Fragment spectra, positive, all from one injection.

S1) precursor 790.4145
70.067 | 7 = C4H8N+ / 136.076 | 20 = C8H10NO+ / 183.148 | 7 = C10H19N2O+ / 217.128 | 11 = C8H17N4O3+ / 229.154 | 67 = C11H21N2O3+ / 230.156 | 17 / 233.126 | 26 / 261.131 | 19 / 262.130 | 7 / 286.178 | 40 / 287.174 | 10 = C17H23N2O2+ / 320.231 | 7 / 337.223 | 14 / 383.228 | 100 / 384.228 | 21 / 399.199 | 8 / 408.180 | 16 / 505.238 | 7 / 530.300 | 11 / 531.299 | 7 / 627.365 | 7 / 790.411 | 29 = C41H56N7O9+ (precursor)
Best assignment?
[M+H]+ of C41H55N7O9; a weak lead is CCC(C)C(NC(=O)C1CCCN1C(=O)CNC(=O)C1CCCN1C(=O)C(Cc1ccccc1)NC(=O)C1CCCN1C(=O)C(N)Cc1ccc(O)cc1)C(=O)O or something close to it. Estimated probability 0.57. Observed at 3.1 min.
Possible structures for C41H55N7O9 [M+H]+ (probability): CCC(C)C(NC(=O)C1CCCN1C(=O)CNC(=O)C1CCCN1C(=O)C(Cc1ccccc1)NC(=O)C1CCCN1C(=O)C(N)Cc1ccc(O)cc1)C(=O)O (0.57); CC(C)CC(NC(=O)C1CCCN1C(=O)CNC(=O)C1CCCN1C(=O)C(Cc1ccccc1)NC(=O)C1CCCN1C(=O)C(N)Cc1ccc(O)cc1)C(=O)O (in silico) (0.03); something else (0.40)

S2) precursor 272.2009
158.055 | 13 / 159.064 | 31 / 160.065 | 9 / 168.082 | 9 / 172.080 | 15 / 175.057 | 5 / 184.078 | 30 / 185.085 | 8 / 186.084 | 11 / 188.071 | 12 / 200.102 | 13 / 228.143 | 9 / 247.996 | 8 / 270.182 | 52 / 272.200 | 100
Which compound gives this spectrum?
Tentative composition C18H26NO+. A better scan would help confirm this. Much of the strong signal is not assigned to this ion. Observed at 5.8 min.

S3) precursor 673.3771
188.999 | 10 = C4H6NaO7+ / 203.098 | 9 / 211.136 | 17 / 265.136 | 11 / 281.146 | 17 / 315.100 | 74 / 316.119 | 25 / 329.120 | 10 / 333.116 | 13 / 339.116 | 11 / 354.236 | 10 / 357.189 | 15 / 381.263 | 64 / 382.264 | 10 / 391.172 | 9 / 392.086 | 12 / 465.195 | 10 / 478.403 | 14 / 503.234 | 31 / 504.240 | 13 / 527.310 | 23 = C24H47O12+ / 673.373 | 100 = C32H58NaO13+ (precursor)
Best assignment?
Tentative composition C32H58NaO13+. A better scan would help confirm this. Estimated probability 0.73. Observed at 5.1 min.
Possible structures for C32H58O13 [M+Na]+ (probability): Rha-Rha-C10-C10, CCCCCCCC(CC(=O)O)OC(=O)CC(CCCCCCC)OC1OC(C)C(O)C(O)C1OC1OC(C)C(O)C(O)C1O (0.25); CCCCCC(C)C(CC(=O)O)OC(=O)CC(OC1OC(C)C(O)C(O)C1OC1OC(C)C(O)C(O)C1O)C(C)CCCCC (0.06); CCCCCCCC(CC(=O)O)OC(=O)CC(CCCCCCC)OC1OC(C)C(O)C(OC2OC(C)C(O)C(O)C2O)C1O (0.06); something else (0.63)

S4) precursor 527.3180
98.975 | 4 / 160.986 | 4 / 162.981 | 5 / 171.147 | 4 / 187.054 | 5 / 205.184 | 4 / 209.085 | 6 / 211.127 | 60 = C10H20NaO3+ / 245.034 | 11 / 245.108 | 6 / 263.103 | 6 / 287.120 | 6 / 304.072 | 5 / 305.132 | 10 / 313.147 | 5 = C12H25O9+ / 329.120 | 5 = C13H22NaO8+ / 357.187 | 53 / 358.188 | 25 / 381.258 | 84 = C20H38NaO5+ / 382.253 | 9 / 415.244 | 12 / 527.318 | 100
Annotation?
[M+Na]+ of C26H48O9; a weak lead is Rha-C10-C10, CCCCCCCC(CC(=O)O)OC(=O)CC(CCCCCCC)OC1OC(C)C(O)C(O)C1O or something close to it. Class: Fatty Acyls. Estimated probability 0.67. Observed at 5.4 min.
Possible structures for C26H48O9 [M+Na]+ (probability): Rha-C10-C10, CCCCCCCC(CC(=O)O)OC(=O)CC(CCCCCCC)OC1OC(C)C(O)C(O)C1O (0.67); CCCCCCCCC(OC(=O)CC(CCCCCCC)OC1OC(C)C(O)C(O)C1O)C(=O)O (0.03); something else (0.30)

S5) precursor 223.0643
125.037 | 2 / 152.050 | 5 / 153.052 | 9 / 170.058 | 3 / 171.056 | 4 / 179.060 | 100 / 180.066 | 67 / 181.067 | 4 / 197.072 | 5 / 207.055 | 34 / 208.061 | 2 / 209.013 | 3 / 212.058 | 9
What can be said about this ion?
Reads as calcium adduct ion (CaC10H15O3+). A better scan would help confirm this. Estimated probability 0.81. Observed at 3.9 min.

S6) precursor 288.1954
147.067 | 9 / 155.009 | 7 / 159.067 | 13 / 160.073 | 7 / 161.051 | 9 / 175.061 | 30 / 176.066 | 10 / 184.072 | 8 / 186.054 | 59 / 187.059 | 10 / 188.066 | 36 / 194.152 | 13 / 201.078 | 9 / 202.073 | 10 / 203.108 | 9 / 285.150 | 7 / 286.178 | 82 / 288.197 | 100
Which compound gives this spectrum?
Ion formula C18H26NO2+; adduct and structure open. Observed at 5.6 min.

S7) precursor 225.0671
125.048 | 8 / 126.951 | 10 / 152.052 | 14 / 153.044 | 14 / 153.126 | 12 / 170.060 | 21 = C11H8NO+ (loss of C2HNO) / 179.059 | 100 = C12H7N2+ (loss of CH2O2) / 180.064 | 19 / 183.079 | 15 / 196.075 | 11 / 207.054 | 58 = C13H7N2O+ (loss of H2O) / 210.875 | 14
What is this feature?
[M+H]+ of C13H8N2O2; a weak lead is phenazine-1-carboxylic acid, O=C(O)c1cccc2nc3ccccc3nc12 or something close to it. Estimated probability 0.65. Observed at 4.3 min.
Possible structures for C13H8N2O2 [M+H]+ (probability): phenazine-1-carboxylic acid, O=C(O)c1cccc2nc3ccccc3nc12 (0.42); something else (0.58)

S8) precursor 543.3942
185.085 | 2 / 265.136 | 3 / 270.184 | 32 = C18H24NO+ / 271.185 | 7 / 272.199 | 100 = C18H26NO+ / 273.203 | 12 / 274.194 | 3 / 280.292 | 3 / 291.065 | 4 / 301.178 | 2 / 334.170 | 4 / 355.016 | 3 / 356.062 | 4 / 395.476 | 3 / 409.181 | 4 / 451.495 | 4
What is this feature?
Tentative composition C36H51N2O2+. Estimated probability 0.82. Observed at 4.6 min.

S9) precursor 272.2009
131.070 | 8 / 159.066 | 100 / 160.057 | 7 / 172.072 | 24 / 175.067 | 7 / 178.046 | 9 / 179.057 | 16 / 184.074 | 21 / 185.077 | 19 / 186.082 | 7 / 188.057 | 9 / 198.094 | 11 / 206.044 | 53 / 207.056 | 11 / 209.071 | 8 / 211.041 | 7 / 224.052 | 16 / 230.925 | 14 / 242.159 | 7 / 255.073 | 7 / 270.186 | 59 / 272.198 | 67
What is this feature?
Tentative composition C18H26NO+. Observed at 3.7 min.

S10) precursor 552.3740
84.081 | 6 = C5H10N+ / 86.097 | 5 = C5H12N+ / 129.100 | 6 / 136.072 | 6 = C3H10N3O3+ / 183.147 | 19 / 184.150 | 10 / 211.141 | 100 / 212.144 | 5 / 213.136 | 7 / 214.136 | 5 / 217.131 | 7 / 229.155 | 87 = C11H21N2O3+ / 230.156 | 21 / 306.226 | 10 / 309.195 | 8 / 315.141 | 6 / 322.173 | 6 / 324.232 | 14 / 367.726 | 7 / 414.679 | 7 / 439.298 | 15 = C27H39N2O3+ / 541.223 | 5
Annotation?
Tentative composition C28H50N5O6+. Estimated probability 0.64. Observed at 3.1 min.
Possible structures for C28H49N5O6 [M+H]+ (probability): CCC(C)C(N)C(=O)N1CCCC1C(=O)NC(C(=O)N1CCCC1C(=O)NC(C(=O)O)C(C)CC)C(C)CC (in silico) (0.20); something else (0.80)

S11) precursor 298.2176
146.076 | 1 / 158.060 | 4 = C10H8NO+ / 159.067 | 51 / 160.070 | 7 / 172.075 | 45 = C11H10NO+ / 173.081 | 8 / 183.068 | 1 / 184.077 | 5 = C12H10NO+ / 185.081 | 2 / 186.089 | 4 = C12H12NO+ / 196.073 | 2 / 198.090 | 8 = C13H12NO+ / 199.099 | 2 / 200.105 | 3 = C13H14NO+ (loss of C7H14) / 210.091 | 4 / 211.101 | 2 / 212.102 | 1 / 214.117 | 1 / 226.116 | 2 / 228.140 | 2 / 296.202 | 7 / 298.216 | 100 = C20H28NO+ (precursor)
What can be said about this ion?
[M+H]+ of C20H27NO; a weak lead is CCCCCCCCC=CCc1cc(=O)c2ccccc2[nH]1 or something close to it. Estimated probability 0.52. Observed at 4.8 min.
Possible structures for C20H27NO [M+H]+ (probability): CCCCCCCCC=CCc1cc(=O)c2ccccc2[nH]1 (0.52); 2-[(E)-dec-1-enyl]-1-methylquinolin-4-one, CCCCCCCCC=Cc1cc(=O)c2ccccc2n1C (0.06); 2-octyl-1-prop-1-enylquinolin-4-one, CC=Cn1c(CCCCCCCC)cc(=O)c2ccccc21 (0.04); something else (0.38)

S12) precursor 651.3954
83.084 | 4 / 85.024 | 5 / 107.083 | 4 = C8H11+ / 115.069 | 4 / 129.055 | 14 = C6H9O3+ / 135.115 | 20 = C10H15+ / 147.064 | 10 = C6H11O4+ / 153.045 | 6 / 153.126 | 100 = C10H17O+ / 154.130 | 10 / 157.055 | 4 / 171.061 | 7 / 171.137 | 64 = C10H19O2+ / 172.141 | 15 / 183.067 | 4 = C9H11O4+ / 189.153 | 7 / 201.076 | 5 = C9H13O5+ / 213.070 | 4 / 239.092 | 9 = C12H15O5+ / 257.098 | 9 = C19H13O+ / 275.108 | 15 = C19H15O2+ / 293.125 | 8 = C12H21O8+
What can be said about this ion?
[M+H]+ of C32H58O13; a weak lead is Rha-Rha-C10-C10, CCCCCCCC(CC(=O)O)OC(=O)CC(CCCCCCC)OC1OC(C)C(O)C(O)C1OC1OC(C)C(O)C(O)C1O or something close to it. Class: Fatty Acyls. Estimated probability 0.60. Observed at 5.0 min.
Possible structures for C32H58O13 [M+H]+ (probability): Rha-Rha-C10-C10, CCCCCCCC(CC(=O)O)OC(=O)CC(CCCCCCC)OC1OC(C)C(O)C(O)C1OC1OC(C)C(O)C(O)C1O (0.60); CCCCCCCC(CC(=O)O)OC(=O)CC(CCCCCCC)OC1OC(C)C(O)C(OC2OC(C)C(O)C(O)C2O)C1O (0.12); something else (0.28)

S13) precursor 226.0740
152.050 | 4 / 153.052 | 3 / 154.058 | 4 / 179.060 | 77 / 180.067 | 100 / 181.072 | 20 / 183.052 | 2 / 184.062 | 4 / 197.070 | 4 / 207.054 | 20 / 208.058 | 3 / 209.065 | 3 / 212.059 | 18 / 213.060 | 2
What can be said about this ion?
Reads as calcium adduct ion (CaC6H18O6+). A better scan would help confirm this. Estimated probability 0.79. Observed at 3.9 min.

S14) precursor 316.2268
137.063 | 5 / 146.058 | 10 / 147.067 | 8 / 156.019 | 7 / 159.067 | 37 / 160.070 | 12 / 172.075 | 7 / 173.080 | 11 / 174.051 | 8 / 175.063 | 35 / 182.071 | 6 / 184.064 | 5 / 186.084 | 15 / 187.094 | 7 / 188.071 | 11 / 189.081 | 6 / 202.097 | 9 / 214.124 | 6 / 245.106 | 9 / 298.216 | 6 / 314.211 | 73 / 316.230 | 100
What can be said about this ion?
C20H30NO2+; most likely C20H29NO2 as [M+H]+. No structure assigned. Observed at 5.2 min.

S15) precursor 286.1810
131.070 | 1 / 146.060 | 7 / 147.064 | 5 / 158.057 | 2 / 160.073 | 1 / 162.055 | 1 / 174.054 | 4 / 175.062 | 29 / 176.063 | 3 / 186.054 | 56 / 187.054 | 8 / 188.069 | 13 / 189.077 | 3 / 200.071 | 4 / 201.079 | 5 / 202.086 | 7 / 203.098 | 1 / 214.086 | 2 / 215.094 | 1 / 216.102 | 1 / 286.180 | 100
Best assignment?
Reads as calcium adduct ion (CaC15H29NNa+). Estimated probability 0.79. Observed at 5.0 min.

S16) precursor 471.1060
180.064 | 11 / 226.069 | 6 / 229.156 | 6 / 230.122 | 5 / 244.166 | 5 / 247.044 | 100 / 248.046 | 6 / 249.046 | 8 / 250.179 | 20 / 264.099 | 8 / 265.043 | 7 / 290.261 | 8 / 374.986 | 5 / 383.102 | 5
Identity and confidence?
Ion formula C26H16N4NaO4+; adduct and structure open. This ion alone may not settle the call. Observed at 3.9 min.

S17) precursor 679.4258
85.027 | 8 = C4H5O2+ / 111.044 | 10 = C6H7O2+ / 113.061 | 13 = C6H9O2+ / 129.055 | 15 = C6H9O3+ / 135.116 | 14 = C10H15+ / 153.054 | 18 = C8H9O3+ / 153.128 | 60 = C10H17O+ / 154.131 | 19 / 163.146 | 42 = C12H19+ / 171.068 | 12 / 171.137 | 100 = C10H19O2+ / 172.133 | 14 / 181.158 | 63 = C12H21O+ / 182.160 | 7 / 199.169 | 49 = C12H23O2+ / 200.174 | 8 / 217.180 | 7 = C12H25O3+ / 239.094 | 8 / 257.099 | 17 = C12H17O6+ / 275.102 | 10 / 293.117 | 24 = C19H17O3+ / 294.132 | 7
Which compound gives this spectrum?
[M+H]+ of C34H62O13; a weak lead is CCCCCCCCCC(CC(=O)OC(CCCCCCC)CC(=O)O)OC1OC(C)C(O)C(O)C1OC1OC(C)C(O)C(O)C1O or something close to it. Class: Fatty Acyls. Estimated probability 0.52. Observed at 5.5 min.
Possible structures for C34H62O13 [M+H]+ (probability): CCCCCCCCCC(CC(=O)OC(CCCCCCC)CC(=O)O)OC1OC(C)C(O)C(O)C1OC1OC(C)C(O)C(O)C1O (0.17); CCCCCCCCCC(CC(=O)O)OC(=O)CC(CCCCCCC)OC1OC(C)C(O)C(O)C1OC1OC(C)C(O)C(O)C1O (0.14); something else (0.69)

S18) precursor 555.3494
71.046 | 6 / 158.986 | 9 / 169.048 | 12 / 205.065 | 6 = C15H9O+ / 211.130 | 58 = C10H20NaO3+ / 239.161 | 17 / 263.038 | 8 / 280.228 | 10 / 305.129 | 6 / 309.161 | 6 / 349.024 | 7 / 357.182 | 36 / 358.191 | 14 / 385.219 | 15 / 386.221 | 6 / 409.162 | 10 / 409.294 | 65 / 410.159 | 7 / 410.294 | 16 / 461.275 | 8 / 524.713 | 7 / 555.343 | 100 = C28H52NaO9+ (precursor)
Best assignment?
[M+Na]+ of C28H52O9; a weak lead is CCCCCCCCCC(CC(=O)O)OC(=O)CC(CCCCCCC)OC1OC(C)C(O)C(O)C1O or something close to it. Class: Fatty Acyls. Estimated probability 0.51. Observed at 5.9 min.
Possible structures for C28H52O9 [M+Na]+ (probability): CCCCCCCCCC(CC(=O)O)OC(=O)CC(CCCCCCC)OC1OC(C)C(O)C(O)C1O (0.40); CCCCCCCCCC(CC(=O)OC(CCCCCCC)CC(=O)O)OC1OC(C)C(O)C(O)C1O (0.15); something else (0.45)

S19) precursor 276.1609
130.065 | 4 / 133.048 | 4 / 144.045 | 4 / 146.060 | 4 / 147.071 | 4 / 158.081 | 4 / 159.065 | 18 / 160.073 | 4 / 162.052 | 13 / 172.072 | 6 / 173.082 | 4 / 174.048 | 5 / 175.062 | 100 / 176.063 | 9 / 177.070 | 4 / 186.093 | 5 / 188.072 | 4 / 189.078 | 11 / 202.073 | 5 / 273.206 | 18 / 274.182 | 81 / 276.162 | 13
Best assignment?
Tentative composition C16H22NO3+. A better scan would help confirm this. Observed at 4.3 min.

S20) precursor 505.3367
83.086 | 2 / 97.066 | 2 / 107.086 | 3 / 109.098 | 3 / 111.111 | 5 / 125.128 | 3 / 135.116 | 29 = C10H15+ / 153.127 | 100 = C10H17O+ / 154.130 | 10 / 171.138 | 28 = C10H19O2+ / 172.141 | 4
Best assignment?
[M+H]+ of C26H48O9; probably Rha-C10-C10, CCCCCCCC(CC(=O)O)OC(=O)CC(CCCCCCC)OC1OC(C)C(O)C(O)C1O or a near isomer. Class: Fatty Acyls. Estimated probability 0.78. Observed at 5.4 min.
Possible structures for C26H48O9 [M+H]+ (probability): Rha-C10-C10, CCCCCCCC(CC(=O)O)OC(=O)CC(CCCCCCC)OC1OC(C)C(O)C(O)C1O (0.78); something else (0.22)

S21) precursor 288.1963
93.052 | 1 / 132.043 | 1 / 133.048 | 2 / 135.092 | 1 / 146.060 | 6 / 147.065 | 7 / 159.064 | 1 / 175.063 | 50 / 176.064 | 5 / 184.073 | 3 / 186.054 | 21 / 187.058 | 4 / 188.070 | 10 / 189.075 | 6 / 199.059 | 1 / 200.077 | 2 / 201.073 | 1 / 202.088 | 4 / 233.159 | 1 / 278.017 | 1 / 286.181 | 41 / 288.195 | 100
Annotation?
Ion formula C18H26NO2+; adduct and structure open. Observed at 4.9 min.

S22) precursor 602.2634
120.080 | 10 = C8H10N+ / 168.091 | 9 / 181.135 | 7 = C10H17N2O+ / 210.098 | 6 / 213.130 | 10 = C12H21OS+ / 217.131 | 100 / 229.165 | 7 = C10H21N4O2+ / 243.142 | 9 / 245.131 | 20 / 247.154 | 6 / 251.107 | 6 / 257.102 | 9 / 263.147 | 16 / 281.168 | 6 / 336.142 | 6 / 337.230 | 7 / 340.135 | 12 / 341.152 | 6 / 349.144 | 8 / 360.183 | 23 / 452.281 | 7 / 602.257 | 9 = C29H40N5O7S+ (precursor)
Best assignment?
C29H40N5O7S+; most likely C29H39N5O7S as [M+H]+. No structure assigned. A better scan would help confirm this. Estimated probability 0.78. Observed at 3.1 min.
Possible structures for C29H39N5O7S [M+H]+ (probability): CSCCC(NC(=O)C1CCC(=O)N1)C(=O)N1CCCC1C(=O)NC(Cc1ccccc1)C(=O)N1CCCC1C(=O)O (in silico) (0.16); something else (0.84)

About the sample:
Source: Pseudomonas aeruginosa
Acquired on: microTOF LC
Preparation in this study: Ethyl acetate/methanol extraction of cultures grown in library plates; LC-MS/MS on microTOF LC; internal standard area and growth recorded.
Extract: ethyl acetate/methanol
Strain: PA14
Genotype: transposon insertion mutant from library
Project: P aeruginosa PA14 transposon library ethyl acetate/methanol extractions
